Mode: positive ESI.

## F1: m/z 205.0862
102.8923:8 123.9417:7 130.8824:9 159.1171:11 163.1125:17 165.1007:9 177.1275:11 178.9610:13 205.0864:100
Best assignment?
Ion formula probably C12H13O3+. A better scan would help confirm this. Retention 787 s.

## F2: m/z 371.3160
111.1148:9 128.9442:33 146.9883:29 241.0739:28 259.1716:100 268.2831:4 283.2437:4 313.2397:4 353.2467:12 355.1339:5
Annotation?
Ion formula C22H43O4+; adduct and structure open. A better scan would help confirm this. Some main peaks are unassigned, so the spectrum may be mixed. Retention 791 s.

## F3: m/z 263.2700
98.9751:2 104.9922:39 132.1383:100[C7H18NO+] 146.1540:2 180.9789:3 245.2264:1
Annotation?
Ion formula probably C14H35N2O2+. A better scan would help confirm this. Estimated probability 0.72. Retention 802 s.

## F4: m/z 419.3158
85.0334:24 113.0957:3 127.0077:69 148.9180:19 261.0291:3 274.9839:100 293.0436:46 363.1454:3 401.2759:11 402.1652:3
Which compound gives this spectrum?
Ion formula C26H43O4+; adduct and structure open. A better scan would help confirm this. Some main peaks are unassigned, so the spectrum may be mixed. Retention 805 s.

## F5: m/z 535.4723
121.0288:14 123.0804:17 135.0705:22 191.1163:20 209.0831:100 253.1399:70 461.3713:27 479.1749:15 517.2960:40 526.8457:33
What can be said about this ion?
Ion formula C34H63O4+; adduct and structure open. A better scan would help confirm this. Some main peaks are unassigned, so the spectrum may be mixed. Retention 806 s.

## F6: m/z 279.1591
94.0368:1 95.0855:3 109.1016:1 126.0270:1 131.1389:1 137.1333:1 149.0236:100[C8H5O3+] 164.0575:1 165.1985:1
What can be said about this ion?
[M+H]+ of C16H22O4; a weak lead is Dibutyl phthalate, CCCCOC(=O)c1ccccc1C(=O)OCCCC or something close to it. Likely class: Benzene and substituted derivatives. Estimated probability 0.52. Retention 810 s.
Structure candidates for C16H22O4 [M+H]+, most likely first: Dibutyl phthalate, CCCCOC(=O)c1ccccc1C(=O)OCCCC: 0.52; Diisobutyl phthalate, CC(C)COC(=O)c1ccccc1C(=O)OCC(C)C: 0.07; MEHP, CCCCC(CC)COC(=O)c1ccccc1C(=O)O: 0.05; other: 0.36

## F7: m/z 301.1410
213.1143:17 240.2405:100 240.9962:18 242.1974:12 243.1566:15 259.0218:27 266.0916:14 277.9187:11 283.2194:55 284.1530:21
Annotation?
Ion formula C16H22NaO4+; adduct and structure open. Another ion of the same compound would help confirm this. Some main peaks are unassigned, so the spectrum may be mixed. Retention 815 s.

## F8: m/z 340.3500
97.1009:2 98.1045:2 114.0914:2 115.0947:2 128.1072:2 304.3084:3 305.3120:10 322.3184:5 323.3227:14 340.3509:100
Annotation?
Small ions: 128.1072 C7H14NO+, 114.0914 C6H12NO+, 97.1009 C7H13+. Formula: undetermined. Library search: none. Retention 827 s.

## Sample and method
Sample origin: Homo sapiens
Mass spectrometer: LTQ Velos ETD
Method: LC-MS/MS lipidomics, positive mode
Clinical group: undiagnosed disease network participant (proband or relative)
Material: blood plasma
Study: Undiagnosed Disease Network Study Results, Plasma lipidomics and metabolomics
